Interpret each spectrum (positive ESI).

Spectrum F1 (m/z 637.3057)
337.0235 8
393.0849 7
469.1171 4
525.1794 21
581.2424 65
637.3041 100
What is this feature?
Tentative composition C33H51O8P2+. This ion alone may not settle the call. Retention 2.6 min.
Peaks: 637.3041 precursor; 581.2424 C29H43O8P2+ (loss of C4H8); 525.1794 C25H35O8P2+; 469.1171 C21H27O8P2+; 393.0849 C15H23O8P2+; 337.0235 C11H15O8P2+

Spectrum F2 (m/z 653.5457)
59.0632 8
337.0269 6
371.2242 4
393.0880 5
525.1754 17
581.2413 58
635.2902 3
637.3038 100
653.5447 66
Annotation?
Tentative composition C38H73N2O6+. This ion alone may not settle the call. Some main peaks are unassigned, so the spectrum may be mixed. Retention 2.6 min.

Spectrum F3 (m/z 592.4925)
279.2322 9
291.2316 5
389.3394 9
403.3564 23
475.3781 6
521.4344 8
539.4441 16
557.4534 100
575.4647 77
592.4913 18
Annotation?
Ion C36H66NO5+, likely [M+NH4]+ of C36H62O5; structure open. Retention 2.7 min.
Peaks: 592.4913 precursor; 575.4647 C36H63O5+ (loss of NH3); 539.4441 C36H59O3+ (loss of 2 H2O + NH3); 521.4344 C36H57O2+ (loss of H9NO3); 475.3781 C30H51O4+; 403.3564 C27H47O2+; 389.3394 C26H45O2+; 291.2316 C19H31O2+; 279.2322 C18H31O2+

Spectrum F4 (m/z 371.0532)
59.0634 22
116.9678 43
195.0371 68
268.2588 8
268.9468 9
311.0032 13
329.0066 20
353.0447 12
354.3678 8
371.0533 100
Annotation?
Likely metal adduct ion. A better scan would help confirm this. Retention 2.8 min.

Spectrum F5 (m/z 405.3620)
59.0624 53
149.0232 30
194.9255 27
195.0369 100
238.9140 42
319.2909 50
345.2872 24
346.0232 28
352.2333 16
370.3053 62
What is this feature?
Formula: undetermined. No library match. Retention 2.9 min.

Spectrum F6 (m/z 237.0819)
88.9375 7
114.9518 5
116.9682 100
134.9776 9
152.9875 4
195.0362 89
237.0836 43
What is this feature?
Probably not a sample metabolite as such: calcium adduct ion, CaC8H21O3S+. Retention 2.9 min.

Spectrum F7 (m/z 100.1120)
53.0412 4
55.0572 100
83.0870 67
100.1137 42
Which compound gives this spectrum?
The ion is C6H14N+. Retention 2.9 min.

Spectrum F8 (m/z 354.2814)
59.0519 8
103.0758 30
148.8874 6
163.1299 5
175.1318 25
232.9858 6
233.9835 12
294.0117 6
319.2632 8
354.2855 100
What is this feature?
Formula: undetermined. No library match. Retention 3.0 min.

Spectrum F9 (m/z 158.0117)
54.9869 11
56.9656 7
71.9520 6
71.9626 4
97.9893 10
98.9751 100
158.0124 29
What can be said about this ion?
Likely inorganic or metal-containing ion. Retention 3.0 min.

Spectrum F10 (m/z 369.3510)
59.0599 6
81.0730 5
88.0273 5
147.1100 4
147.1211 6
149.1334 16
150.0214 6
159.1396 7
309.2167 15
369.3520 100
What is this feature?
By mass alone: 149.1334 C11H17+, 59.0599 C2H7N2+. Formula: undetermined. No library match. Retention 3.0 min.

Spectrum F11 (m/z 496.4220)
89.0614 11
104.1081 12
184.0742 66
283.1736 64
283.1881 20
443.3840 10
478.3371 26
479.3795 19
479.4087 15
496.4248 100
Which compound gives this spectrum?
By mass alone: 104.1081 C5H14NO+. Possible markers: 104.1081 (choline). Formula: undetermined. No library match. Retention 3.0 min.

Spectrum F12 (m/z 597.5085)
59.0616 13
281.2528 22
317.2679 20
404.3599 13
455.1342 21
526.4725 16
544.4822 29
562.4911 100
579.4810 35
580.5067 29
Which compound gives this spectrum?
Tentative composition C36H69O6+. A better scan would help confirm this. Retention 3.0 min.

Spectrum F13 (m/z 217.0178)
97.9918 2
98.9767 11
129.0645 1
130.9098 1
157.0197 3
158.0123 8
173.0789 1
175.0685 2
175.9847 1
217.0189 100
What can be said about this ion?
Probably not a sample metabolite as such: iron adduct ion, FeC10H11NO+. Retention 3.1 min.

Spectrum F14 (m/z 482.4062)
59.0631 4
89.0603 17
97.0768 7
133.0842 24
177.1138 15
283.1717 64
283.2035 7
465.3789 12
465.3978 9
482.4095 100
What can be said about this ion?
The ion is C25H56NO7+. A better scan would help confirm this. Retention 3.1 min.

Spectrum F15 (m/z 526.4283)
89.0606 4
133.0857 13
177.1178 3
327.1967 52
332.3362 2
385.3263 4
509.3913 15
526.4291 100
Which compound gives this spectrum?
Tentative composition C27H60NO8+. A better scan would help confirm this. Retention 3.1 min.

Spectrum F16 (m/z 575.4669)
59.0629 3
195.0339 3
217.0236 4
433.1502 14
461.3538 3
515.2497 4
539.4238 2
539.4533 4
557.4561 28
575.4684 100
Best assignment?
Tentative composition C36H63O5+. Retention 3.1 min.

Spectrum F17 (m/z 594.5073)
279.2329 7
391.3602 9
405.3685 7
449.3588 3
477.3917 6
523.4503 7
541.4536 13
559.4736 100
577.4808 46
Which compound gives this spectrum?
Ion C36H68NO5+, likely [M+NH4]+ of C36H64O5; structure open. Retention 3.1 min.
Peaks: 577.4808 C36H65O5+ (loss of NH3); 559.4736 C36H63O4+ (loss of H2O + NH3); 523.4503 C36H59O2+ (loss of H9NO3); 477.3917 C30H53O4+; 391.3602 C26H47O2+; 279.2329 C18H31O2+

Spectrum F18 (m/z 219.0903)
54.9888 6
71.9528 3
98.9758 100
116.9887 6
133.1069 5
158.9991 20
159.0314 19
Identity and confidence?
Likely metal adduct ion. Retention 3.1 min.

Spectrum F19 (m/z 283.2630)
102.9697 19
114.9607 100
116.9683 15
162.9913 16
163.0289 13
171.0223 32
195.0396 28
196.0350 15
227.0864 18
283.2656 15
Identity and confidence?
Tentative composition C18H35O2+. A better scan would help confirm this. Some main peaks are unassigned, so the spectrum may be mixed. Retention 3.2 min.

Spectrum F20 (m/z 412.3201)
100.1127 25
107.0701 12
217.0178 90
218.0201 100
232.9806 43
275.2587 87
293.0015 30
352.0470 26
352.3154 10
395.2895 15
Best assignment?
By mass alone: 107.0701 C4H11O3+, 100.1127 C6H14N+. Formula: undetermined. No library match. Retention 3.2 min.

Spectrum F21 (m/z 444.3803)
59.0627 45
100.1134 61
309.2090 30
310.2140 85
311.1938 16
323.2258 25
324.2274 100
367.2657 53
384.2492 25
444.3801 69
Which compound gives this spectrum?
By mass alone: 100.1134 C6H14N+. Formula: undetermined. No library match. Retention 3.2 min.

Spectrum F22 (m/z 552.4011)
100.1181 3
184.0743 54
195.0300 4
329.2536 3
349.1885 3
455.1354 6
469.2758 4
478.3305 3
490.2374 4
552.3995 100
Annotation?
Ion C28H59NO7P+, likely [M+H]+ of C28H58NO7P; structure open. Class: Glycerophospholipids. Retention 3.2 min.
Peaks: 552.3995 precursor; 478.3305 C24H49NO6P+ (loss of C4H10O); 184.0743 C5H15NO4P+

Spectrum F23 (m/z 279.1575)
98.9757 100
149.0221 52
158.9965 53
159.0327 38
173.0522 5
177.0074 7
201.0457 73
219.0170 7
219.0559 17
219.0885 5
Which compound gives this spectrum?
Probably not a sample metabolite as such: calcium adduct ion, CaC10H27N2O4+. Retention 3.2 min.

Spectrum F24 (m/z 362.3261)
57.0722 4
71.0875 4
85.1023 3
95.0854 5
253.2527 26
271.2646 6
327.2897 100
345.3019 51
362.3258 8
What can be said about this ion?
Likely the lipid MG 17:0 (C20H40O4, [M+NH4]+). Retention 3.2 min.
Peaks: 362.3258 precursor; 345.3019 C20H41O4+ (loss of NH3); 327.2897 C20H39O3+ (loss of H2O + NH3); 271.2646 C17H35O2+ (loss of C3H9NO2); 253.2527 C17H33O+; 95.0854 C7H11+

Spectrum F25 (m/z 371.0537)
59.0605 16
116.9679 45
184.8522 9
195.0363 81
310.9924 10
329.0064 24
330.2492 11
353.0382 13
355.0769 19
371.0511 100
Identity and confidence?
Likely metal adduct ion. A better scan would help confirm this. Retention 3.2 min.

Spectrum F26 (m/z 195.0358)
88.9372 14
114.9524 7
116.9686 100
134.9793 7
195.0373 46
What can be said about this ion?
Likely inorganic or metal-containing ion. Retention 3.3 min.

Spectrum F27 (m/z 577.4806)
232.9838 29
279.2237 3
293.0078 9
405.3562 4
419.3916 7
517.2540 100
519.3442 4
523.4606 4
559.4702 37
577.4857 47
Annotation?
Tentative composition C36H65O5+. A better scan would help confirm this. Some main peaks are unassigned, so the spectrum may be mixed. Retention 3.3 min.

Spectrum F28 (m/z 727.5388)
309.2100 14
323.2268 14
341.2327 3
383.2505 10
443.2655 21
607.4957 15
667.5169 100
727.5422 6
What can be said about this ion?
Losses from the precursor: C2H4O2 to 667.5169. Candidate ion formulas, none certain: C40H76N2O7P+, score 0.23. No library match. Retention 3.3 min.

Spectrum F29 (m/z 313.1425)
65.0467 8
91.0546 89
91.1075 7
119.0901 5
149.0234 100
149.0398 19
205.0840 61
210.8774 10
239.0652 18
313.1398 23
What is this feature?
Likely Benzyl butyl phthalate, CCCCOC(=O)c1ccccc1C(=O)OCc1ccccc1 or a close isomer (C19H20O4, [M+H]+). Class: Benzene and substituted derivatives. Retention 3.3 min.
Peaks: 149.0234 C8H5O3+; 91.0546 C7H7+
Possible structures for C19H20O4 [M+H]+ (probability): Benzyl butyl phthalate, CCCCOC(=O)c1ccccc1C(=O)OCc1ccccc1, p=0.44; not listed, p=0.56

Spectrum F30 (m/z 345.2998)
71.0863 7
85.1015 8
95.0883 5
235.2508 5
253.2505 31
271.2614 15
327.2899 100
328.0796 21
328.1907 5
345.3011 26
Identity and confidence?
Ion C20H41O4+, likely [M+H]+ of C20H40O4; structure open. A better scan would help confirm this. Retention 3.3 min.
Peaks: 345.3011 precursor; 327.2899 C20H39O3+ (loss of H2O); 85.1015 C6H13+; 71.0863 C5H11+

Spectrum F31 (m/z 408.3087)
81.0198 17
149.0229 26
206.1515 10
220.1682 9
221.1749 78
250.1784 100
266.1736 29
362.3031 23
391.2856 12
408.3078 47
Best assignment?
Losses from the precursor: NH3 to 391.2856, CH2O2 to 362.3031. Candidate ion formulas, none certain: C22H43NNaO4+, score 0.09. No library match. Retention 3.3 min.

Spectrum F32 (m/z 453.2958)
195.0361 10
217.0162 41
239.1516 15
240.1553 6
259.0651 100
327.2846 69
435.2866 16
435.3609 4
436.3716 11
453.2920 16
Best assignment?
Tentative composition C22H46O7P+. A better scan would help confirm this. Retention 3.3 min.

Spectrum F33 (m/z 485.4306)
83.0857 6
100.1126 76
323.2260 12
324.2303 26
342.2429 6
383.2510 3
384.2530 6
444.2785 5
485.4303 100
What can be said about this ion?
By mass alone: 100.1126 C6H14N+, 83.0857 C6H11+. Candidate ion formulas, none certain: C28H57N2O4+, score 0.26. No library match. Retention 3.3 min.

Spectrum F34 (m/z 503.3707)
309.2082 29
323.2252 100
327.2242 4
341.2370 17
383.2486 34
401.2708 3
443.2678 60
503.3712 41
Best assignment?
Tentative composition C29H52NaO5+. This ion alone may not settle the call. Some main peaks are unassigned, so the spectrum may be mixed. Retention 3.3 min.

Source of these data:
Species: Homo sapiens
Material: blood plasma
Time: about 3 weeks, before tenth ECT
Treatment: electroconvulsive therapy
Method: QTOF positive mode
Clinical group: treatment-resistant depression
Title: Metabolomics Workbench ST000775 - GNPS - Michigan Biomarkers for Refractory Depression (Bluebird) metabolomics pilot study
Tags: Metabolomics Workbench, ST000775, MS analysis
Repository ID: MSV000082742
